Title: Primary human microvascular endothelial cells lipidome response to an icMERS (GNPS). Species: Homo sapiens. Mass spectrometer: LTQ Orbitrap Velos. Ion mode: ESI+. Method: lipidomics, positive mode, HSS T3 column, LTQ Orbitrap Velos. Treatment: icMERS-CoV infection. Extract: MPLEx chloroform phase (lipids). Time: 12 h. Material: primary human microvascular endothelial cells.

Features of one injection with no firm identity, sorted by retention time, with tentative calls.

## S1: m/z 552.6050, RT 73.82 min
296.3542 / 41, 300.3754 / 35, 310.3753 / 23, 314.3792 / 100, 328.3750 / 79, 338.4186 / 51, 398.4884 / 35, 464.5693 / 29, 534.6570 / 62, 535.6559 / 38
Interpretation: Ion formula C37H78NO+; adduct and structure open. A better scan would help confirm this.

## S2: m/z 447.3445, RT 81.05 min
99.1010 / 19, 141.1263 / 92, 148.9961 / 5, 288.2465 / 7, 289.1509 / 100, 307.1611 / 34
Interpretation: Ion formula probably C28H47O4+. Much of the strong signal is not assigned to this ion.

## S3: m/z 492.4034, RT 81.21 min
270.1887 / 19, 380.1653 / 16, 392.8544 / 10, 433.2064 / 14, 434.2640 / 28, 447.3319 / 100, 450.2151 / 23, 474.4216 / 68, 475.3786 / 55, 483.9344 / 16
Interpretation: Ion formula probably C30H54NO4+.
